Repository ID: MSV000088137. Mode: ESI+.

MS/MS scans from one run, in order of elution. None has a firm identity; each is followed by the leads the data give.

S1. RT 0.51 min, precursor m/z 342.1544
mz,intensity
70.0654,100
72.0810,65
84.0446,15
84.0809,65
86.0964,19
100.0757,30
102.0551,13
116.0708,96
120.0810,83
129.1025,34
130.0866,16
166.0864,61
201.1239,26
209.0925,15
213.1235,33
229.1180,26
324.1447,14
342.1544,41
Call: Precursor loses H2O to 324.1447. Formula candidates: C16H24NO7+ 0.87. Assuming C16H24NO7+: main product ions: 324.1447 C16H22NO6+, 166.0864 C9H12NO2+, 130.0866 C6H12NO2+, 120.0810 C8H10N+, 116.0708 C5H10NO2+, 102.0551 C4H8NO2+, 100.0757 C5H10NO+, 86.0964 C5H12N+, 84.0809 C5H10N+, 84.0446 C4H6NO+, 72.0810 C4H10N+, 70.0654 C4H8N+. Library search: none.

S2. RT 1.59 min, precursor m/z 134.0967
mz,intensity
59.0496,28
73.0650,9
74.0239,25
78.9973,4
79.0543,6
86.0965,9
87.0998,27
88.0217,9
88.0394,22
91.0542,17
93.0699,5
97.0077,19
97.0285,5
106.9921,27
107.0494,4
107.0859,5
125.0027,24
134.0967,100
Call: Best ion formula, uncertain: C9H12N+. The call may need more than this one scan. Some main peaks are unassigned, so the spectrum may be mixed.

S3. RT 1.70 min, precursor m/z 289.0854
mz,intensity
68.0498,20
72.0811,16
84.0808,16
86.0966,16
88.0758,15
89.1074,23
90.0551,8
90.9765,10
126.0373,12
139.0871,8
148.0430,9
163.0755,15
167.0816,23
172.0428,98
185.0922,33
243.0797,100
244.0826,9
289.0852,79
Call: C11H17N2O5S+; most likely C11H16N2O5S as [M+H]+. No structure assigned.
Fragment ions: 68.0498 C4H6N+; 72.0811 C4H10N+; 84.0808 C5H10N+; 86.0966 C5H12N+; 88.0758 C4H10NO+; 89.1074 C4H13N2+; 90.0551 C3H8NO2+; 126.0373 C6H8NS+; 139.0871 C7H11N2O+; 148.0430 C5H10NO2S+; 163.0755 C10H11O2+; 167.0816 C8H11N2O2+; 172.0428 C7H10NO2S+; 185.0922 C8H13N2O3+; 243.0797 C10H15N2O3S+ loss of CH2O2; 289.0852 C11H17N2O5S+ precursor

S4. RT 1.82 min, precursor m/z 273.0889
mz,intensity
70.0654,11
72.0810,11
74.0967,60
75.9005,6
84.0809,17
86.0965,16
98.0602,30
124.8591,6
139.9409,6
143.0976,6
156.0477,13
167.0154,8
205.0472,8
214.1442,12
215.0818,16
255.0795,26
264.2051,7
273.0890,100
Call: Precursor loses H2O to 255.0795. Small ions: 98.0602 C5H8NO+, 86.0965 C5H12N+, 84.0809 C5H10N+, 74.0967 C4H12N+, 72.0810 C4H10N+, 70.0654 C4H8N+. Possible markers: 86.0965 (leucine or isoleucine immonium), 84.0809 (lysine or pipecolate immonium), 70.0654 (proline immonium). No formula scored well. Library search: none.

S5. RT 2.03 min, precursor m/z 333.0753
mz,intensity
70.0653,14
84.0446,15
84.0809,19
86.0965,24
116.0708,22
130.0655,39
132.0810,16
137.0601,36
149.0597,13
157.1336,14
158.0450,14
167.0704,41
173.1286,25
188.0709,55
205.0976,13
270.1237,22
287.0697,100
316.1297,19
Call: Best ion formula, uncertain: C12H17N2O7S+.
Fragment ions: 70.0653 C4H8N+; 84.0446 C4H6NO+; 84.0809 C5H10N+; 86.0965 C5H12N+; 116.0708 C5H10NO2+; 130.0655 C9H8N+; 132.0810 C9H10N+; 137.0601 C8H9O2+; 149.0597 C9H9O2+; 158.0450 C6H8NO4+; 167.0704 C9H11O3+; 188.0709 C11H10NO2+; 205.0976 C11H13N2O2+; 287.0697 C11H15N2O5S+ loss of CH2O2

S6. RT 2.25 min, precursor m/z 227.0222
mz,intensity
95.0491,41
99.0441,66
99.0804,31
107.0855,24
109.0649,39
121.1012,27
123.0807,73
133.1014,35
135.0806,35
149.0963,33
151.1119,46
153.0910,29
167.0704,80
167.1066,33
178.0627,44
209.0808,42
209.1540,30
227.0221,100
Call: Small ions: 99.0441 C5H7O2+, 95.0491 C6H7O+. No formula scored well. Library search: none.

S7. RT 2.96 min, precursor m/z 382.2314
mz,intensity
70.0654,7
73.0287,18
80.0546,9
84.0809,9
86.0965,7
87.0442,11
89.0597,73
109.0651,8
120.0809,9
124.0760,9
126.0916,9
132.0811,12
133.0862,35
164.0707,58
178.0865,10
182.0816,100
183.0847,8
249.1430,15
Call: Small ions: 133.0862 C6H13O3+, 132.0811 C9H10N+, 126.0916 C7H12NO+, 124.0760 C7H10NO+, 120.0809 C8H10N+, 109.0651 C7H9O+, 89.0597 C4H9O2+, 87.0442 C4H7O2+, 86.0965 C5H12N+, 84.0809 C5H10N+, 73.0287 C3H5O2+, 70.0654 C4H8N+. Possible markers: 133.0862 (polyethylene glycol unit), 89.0597 (polyethylene glycol unit). No formula scored well. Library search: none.

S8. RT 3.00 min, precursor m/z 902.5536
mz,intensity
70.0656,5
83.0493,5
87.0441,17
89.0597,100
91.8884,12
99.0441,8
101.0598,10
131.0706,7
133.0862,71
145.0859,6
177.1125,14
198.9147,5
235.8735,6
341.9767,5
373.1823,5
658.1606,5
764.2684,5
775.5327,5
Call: Best ion formula, uncertain: C39H84NO21+.
Fragment ions: 83.0493 C5H7O+; 87.0441 C4H7O2+; 89.0597 C4H9O2+; 99.0441 C5H7O2+; 101.0598 C5H9O2+; 131.0706 C6H11O3+; 133.0862 C6H13O3+; 145.0859 C7H13O3+; 177.1125 C8H17O4+

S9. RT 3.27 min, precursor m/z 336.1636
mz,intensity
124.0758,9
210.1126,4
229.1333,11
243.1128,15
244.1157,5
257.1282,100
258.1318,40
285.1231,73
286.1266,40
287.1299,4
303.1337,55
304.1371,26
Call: Likely metal adduct ion.

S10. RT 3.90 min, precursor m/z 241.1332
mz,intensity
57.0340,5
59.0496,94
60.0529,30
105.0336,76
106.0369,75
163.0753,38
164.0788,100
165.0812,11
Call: Best ion formula, uncertain: C13H19O4+. The selected precursor is its M+2 isotope peak.

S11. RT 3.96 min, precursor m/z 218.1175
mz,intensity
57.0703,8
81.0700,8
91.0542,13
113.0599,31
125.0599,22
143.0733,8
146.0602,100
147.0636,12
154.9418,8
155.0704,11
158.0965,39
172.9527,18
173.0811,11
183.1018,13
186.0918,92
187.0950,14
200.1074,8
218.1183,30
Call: Best ion formula, uncertain: C13H16NO2+. The call may need more than this one scan.
Fragment ions: 57.0703 C4H9+; 81.0700 C6H9+; 91.0542 C7H7+; 113.0599 C6H9O2+; 125.0599 C7H9O2+ loss of C6H7N; 146.0602 C9H8NO+ loss of C4H8O; 158.0965 C11H12N+ loss of C2H4O2; 186.0918 C12H12NO+ loss of CH4O; 200.1074 C13H14NO+ loss of H2O; 218.1183 C13H16NO2+ precursor

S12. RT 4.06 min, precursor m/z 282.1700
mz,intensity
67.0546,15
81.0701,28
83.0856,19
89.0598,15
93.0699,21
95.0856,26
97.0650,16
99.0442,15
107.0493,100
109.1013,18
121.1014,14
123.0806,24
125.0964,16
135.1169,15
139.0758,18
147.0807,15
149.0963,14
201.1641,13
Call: C15H24NO4+; most likely C15H20O4 as [M+NH4]+. No structure assigned.
Fragment ions: 67.0546 C5H7+; 81.0701 C6H9+; 83.0856 C6H11+; 93.0699 C7H9+; 95.0856 C7H11+; 97.0650 C6H9O+; 99.0442 C5H7O2+; 107.0493 C7H7O+; 109.1013 C8H13+; 121.1014 C9H13+; 123.0806 C8H11O+; 125.0964 C8H13O+; 135.1169 C10H15+; 139.0758 C8H11O2+; 147.0807 C10H11O+; 149.0963 C10H13O+

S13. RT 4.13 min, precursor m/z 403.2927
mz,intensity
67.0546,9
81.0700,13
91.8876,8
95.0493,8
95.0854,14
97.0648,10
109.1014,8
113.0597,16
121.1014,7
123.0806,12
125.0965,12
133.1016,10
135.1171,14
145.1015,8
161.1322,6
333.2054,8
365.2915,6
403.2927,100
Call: Best ion formula, uncertain: C22H40N2NaO3+. This ion alone may not settle the call.
Fragment ions: 67.0546 C5H7+; 81.0700 C6H9+; 95.0493 C6H7O+; 95.0854 C7H11+; 97.0648 C6H9O+; 109.1014 C8H13+; 113.0597 C6H9O2+; 121.1014 C9H13+; 123.0806 C8H11O+; 125.0965 C8H13O+; 133.1016 C10H13+; 135.1171 C10H15+; 145.1015 C11H13+; 161.1322 C12H17+; 403.2927 C22H40N2NaO3+ precursor

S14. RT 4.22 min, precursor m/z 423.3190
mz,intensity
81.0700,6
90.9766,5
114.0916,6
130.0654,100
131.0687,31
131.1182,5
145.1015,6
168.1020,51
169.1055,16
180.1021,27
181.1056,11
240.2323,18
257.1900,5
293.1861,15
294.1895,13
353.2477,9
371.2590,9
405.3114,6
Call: Small ions: 145.1015 C11H13+, 131.1182 C6H15N2O+, 130.0654 C9H8N+, 114.0916 C6H12NO+, 81.0700 C6H9+. Possible markers: 130.0654 (indole methylene). No formula scored well. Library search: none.

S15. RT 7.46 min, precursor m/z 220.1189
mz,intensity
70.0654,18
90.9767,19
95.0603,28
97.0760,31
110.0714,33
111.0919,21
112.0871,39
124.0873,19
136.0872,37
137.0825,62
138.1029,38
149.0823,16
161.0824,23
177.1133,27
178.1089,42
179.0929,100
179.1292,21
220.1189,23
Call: Best ion formula, uncertain: C10H14N5O+.
Fragment ions: 70.0654 C4H8N+; 95.0603 C5H7N2+; 97.0760 C5H9N2+; 110.0714 C5H8N3+; 111.0919 C6H11N2+; 112.0871 C5H10N3+; 124.0873 C6H10N3+ loss of C4H4N2O; 136.0872 C7H10N3+ loss of C3H4N2O; 137.0825 C6H9N4+ loss of C4H5NO; 138.1029 C7H12N3+ loss of C3H2N2O; 149.0823 C7H9N4+ loss of C3H5NO; 161.0824 C8H9N4+ loss of C2H5NO; 178.1089 C8H12N5+ loss of C2H2O; 179.0929 C8H11N4O+ loss of C2H3N; 220.1189 C10H14N5O+ precursor

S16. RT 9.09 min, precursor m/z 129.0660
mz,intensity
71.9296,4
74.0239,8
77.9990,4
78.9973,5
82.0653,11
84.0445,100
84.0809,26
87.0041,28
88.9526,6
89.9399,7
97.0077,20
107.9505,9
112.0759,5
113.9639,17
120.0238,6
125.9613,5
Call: Ion formula C5H9N2O2+; adduct and structure open.

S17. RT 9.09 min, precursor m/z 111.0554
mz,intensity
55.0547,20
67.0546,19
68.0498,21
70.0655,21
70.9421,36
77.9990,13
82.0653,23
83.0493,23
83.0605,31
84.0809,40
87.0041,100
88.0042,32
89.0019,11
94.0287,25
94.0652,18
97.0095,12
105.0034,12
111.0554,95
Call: Ion formula C5H7N2O+; adduct and structure open. This ion alone may not settle the call.
